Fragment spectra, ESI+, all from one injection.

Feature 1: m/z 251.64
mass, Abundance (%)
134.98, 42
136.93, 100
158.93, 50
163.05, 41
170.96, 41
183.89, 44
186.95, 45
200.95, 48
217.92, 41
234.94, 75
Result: Reads as inorganic or metal-containing ion. Elutes at 391 s.

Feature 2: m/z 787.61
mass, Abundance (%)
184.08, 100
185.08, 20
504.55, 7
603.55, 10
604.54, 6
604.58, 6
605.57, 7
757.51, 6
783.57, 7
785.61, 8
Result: Ion formula probably C44H85NO8P+. The selected precursor is its M+1 isotope peak. Elutes at 436 s.

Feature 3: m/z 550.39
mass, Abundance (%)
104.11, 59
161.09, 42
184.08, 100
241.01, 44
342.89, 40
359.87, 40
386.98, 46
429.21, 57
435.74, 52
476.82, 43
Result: The ion is C28H57NO7P+. A better scan would help confirm this. Elutes at 421 s.

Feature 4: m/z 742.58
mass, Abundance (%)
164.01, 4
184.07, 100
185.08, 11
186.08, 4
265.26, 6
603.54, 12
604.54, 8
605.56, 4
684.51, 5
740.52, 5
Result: C42H81NO7P+; most likely C42H80NO7P as [M+H]+. No structure assigned. Class: Glycerophospholipids. Elutes at 485 s.

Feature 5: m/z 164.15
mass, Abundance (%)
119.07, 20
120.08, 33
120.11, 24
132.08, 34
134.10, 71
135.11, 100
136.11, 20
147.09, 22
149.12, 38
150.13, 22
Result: Ion formula probably C11H18N+. A better scan would help confirm this. Elutes at 522 s.

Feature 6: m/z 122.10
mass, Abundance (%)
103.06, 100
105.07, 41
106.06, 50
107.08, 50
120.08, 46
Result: The ion is C8H12N+. Elutes at 472 s.

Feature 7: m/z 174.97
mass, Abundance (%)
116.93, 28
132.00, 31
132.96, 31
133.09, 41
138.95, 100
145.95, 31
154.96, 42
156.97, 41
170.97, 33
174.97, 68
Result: Reads as inorganic or metal-containing ion. Elutes at 419 s.

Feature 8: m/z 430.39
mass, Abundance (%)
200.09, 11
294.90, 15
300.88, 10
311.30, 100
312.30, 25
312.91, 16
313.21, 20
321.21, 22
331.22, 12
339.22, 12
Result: The ion is C25H52NO4+. A better scan would help confirm this. Elutes at 422 s.

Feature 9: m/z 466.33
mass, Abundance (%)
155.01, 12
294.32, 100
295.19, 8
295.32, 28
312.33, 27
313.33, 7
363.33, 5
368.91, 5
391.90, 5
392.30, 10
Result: A weak lead: LPE O-18:1, C23H48NO6P, [M+H]+. Elutes at 416 s.

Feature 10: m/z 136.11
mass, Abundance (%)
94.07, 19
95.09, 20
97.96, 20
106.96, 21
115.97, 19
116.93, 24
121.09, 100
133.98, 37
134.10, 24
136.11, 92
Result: Ion formula probably C9H14N+. A better scan would help confirm this. Elutes at 398 s.

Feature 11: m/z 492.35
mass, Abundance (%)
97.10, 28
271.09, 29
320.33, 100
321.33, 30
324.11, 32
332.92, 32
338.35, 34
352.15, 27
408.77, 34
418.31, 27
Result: The ion is C25H51NO6P+. A better scan would help confirm this. Elutes at 422 s.

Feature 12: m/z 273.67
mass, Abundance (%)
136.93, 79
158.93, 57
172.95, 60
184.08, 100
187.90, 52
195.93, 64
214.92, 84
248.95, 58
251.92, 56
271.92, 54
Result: Reads as inorganic or metal-containing ion. Elutes at 394 s.

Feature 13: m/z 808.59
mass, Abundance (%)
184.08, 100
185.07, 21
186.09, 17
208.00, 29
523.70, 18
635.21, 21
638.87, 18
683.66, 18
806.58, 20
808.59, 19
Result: Ion formula probably C46H83NO8P+. Elutes at 436 s.

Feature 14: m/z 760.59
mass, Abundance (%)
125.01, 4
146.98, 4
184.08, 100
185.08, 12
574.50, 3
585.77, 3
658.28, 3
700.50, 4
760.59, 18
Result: C42H83NO8P+; most likely C42H82NO8P as [M+H]+. No structure assigned. Class: Glycerophospholipids. Elutes at 414 s.

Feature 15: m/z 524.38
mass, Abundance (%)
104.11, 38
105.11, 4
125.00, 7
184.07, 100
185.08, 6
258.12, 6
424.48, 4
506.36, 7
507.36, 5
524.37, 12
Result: The ion is C26H55NO7P+. A better scan would help confirm this. Elutes at 413 s.

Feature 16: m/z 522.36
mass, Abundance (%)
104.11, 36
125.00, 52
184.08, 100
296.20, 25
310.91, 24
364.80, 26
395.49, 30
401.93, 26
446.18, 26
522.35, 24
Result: Ion formula probably C26H53NO7P+. A better scan would help confirm this. Elutes at 391 s.

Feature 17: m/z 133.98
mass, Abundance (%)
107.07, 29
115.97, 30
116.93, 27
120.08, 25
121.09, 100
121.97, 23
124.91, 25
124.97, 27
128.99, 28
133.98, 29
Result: Reads as inorganic or metal-containing ion. Elutes at 401 s.

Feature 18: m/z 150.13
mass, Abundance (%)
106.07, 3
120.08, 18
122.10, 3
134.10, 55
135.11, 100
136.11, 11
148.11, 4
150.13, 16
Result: The ion is C10H16N+. Class: Pyridines and derivatives. A better scan would help confirm this. Elutes at 438 s.

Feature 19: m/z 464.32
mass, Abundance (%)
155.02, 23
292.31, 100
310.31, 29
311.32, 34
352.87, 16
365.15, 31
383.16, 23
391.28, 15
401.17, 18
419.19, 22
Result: Ion formula probably C23H47NO6P+. A better scan would help confirm this. Elutes at 389 s.

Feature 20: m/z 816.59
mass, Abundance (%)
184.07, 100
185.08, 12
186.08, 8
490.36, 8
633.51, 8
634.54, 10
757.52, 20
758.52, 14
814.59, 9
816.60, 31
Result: Ion formula probably C46H84NNaO7P+. This ion alone may not settle the call. Elutes at 506 s.

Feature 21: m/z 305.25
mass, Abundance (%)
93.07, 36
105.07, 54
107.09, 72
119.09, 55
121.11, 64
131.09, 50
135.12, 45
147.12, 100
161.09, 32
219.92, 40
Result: Ion formula probably C20H33O2+. A better scan would help confirm this. Elutes at 467 s.

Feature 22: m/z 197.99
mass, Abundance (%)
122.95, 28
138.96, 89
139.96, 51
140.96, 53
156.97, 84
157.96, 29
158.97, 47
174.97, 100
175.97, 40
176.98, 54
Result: Reads as inorganic or metal-containing ion. Elutes at 434 s.

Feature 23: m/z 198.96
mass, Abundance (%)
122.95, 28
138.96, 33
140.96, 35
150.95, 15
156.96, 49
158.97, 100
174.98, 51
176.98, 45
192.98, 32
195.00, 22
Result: Reads as inorganic or metal-containing ion. Elutes at 417 s.

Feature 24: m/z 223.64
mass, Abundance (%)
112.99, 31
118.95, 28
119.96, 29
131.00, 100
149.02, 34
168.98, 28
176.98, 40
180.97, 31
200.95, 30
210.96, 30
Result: Reads as inorganic or metal-containing ion. Elutes at 453 s.

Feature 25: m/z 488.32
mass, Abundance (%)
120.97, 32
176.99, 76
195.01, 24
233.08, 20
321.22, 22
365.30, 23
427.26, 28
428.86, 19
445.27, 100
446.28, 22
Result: The ion is C23H48NNaO6P+. A better scan would help confirm this. Elutes at 416 s.

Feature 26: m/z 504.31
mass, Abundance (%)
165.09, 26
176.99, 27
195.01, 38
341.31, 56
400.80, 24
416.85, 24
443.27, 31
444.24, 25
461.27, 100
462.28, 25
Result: Ion formula probably C23H48NNaO7P+. A better scan would help confirm this. Elutes at 405 s.

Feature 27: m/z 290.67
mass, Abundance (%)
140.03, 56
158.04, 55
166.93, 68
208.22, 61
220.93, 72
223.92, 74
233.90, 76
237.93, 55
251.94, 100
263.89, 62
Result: Reads as inorganic or metal-containing ion. Elutes at 412 s.

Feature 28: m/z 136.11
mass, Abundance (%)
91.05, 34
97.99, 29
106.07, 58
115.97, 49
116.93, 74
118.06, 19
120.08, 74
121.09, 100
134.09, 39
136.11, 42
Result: The ion is C9H14N+. Elutes at 445 s.

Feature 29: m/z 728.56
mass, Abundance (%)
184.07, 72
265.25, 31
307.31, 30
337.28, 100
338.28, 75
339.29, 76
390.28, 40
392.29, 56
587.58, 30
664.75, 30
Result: Ion formula probably C41H79NO7P+. A better scan would help confirm this. Elutes at 429 s.

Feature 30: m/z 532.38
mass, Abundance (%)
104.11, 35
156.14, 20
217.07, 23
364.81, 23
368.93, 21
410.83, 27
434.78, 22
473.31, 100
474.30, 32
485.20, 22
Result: Ion formula probably C26H56NNaO6P+. A better scan would help confirm this. Elutes at 425 s.

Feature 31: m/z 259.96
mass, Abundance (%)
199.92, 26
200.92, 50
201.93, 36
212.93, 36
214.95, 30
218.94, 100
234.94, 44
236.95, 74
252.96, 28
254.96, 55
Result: Reads as inorganic or metal-containing ion. Elutes at 397 s.

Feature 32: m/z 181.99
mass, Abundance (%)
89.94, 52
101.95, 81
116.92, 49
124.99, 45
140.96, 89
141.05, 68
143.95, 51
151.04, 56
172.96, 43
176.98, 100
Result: Reads as inorganic or metal-containing ion. Elutes at 438 s.

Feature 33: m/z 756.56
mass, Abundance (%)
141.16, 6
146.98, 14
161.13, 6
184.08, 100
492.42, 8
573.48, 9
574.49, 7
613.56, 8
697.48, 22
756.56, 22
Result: Likely the lipid PC 34:3 (C42H78NO8P, [M+H]+). Elutes at 429 s.

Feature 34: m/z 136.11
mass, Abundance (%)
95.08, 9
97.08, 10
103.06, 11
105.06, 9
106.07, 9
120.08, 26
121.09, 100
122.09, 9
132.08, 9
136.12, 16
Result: The ion is C9H14N+. Class: Pyridines and derivatives. A better scan would help confirm this. Elutes at 511 s.

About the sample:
Species: Homo sapiens
Instrument: maXis
Material: sputum
Clinical group: cystic fibrosis
Method: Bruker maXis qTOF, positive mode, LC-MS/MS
Extract: ethyl acetate then methanol
Title: CF Sputum Samples Exacerbation Longitudinal
Repository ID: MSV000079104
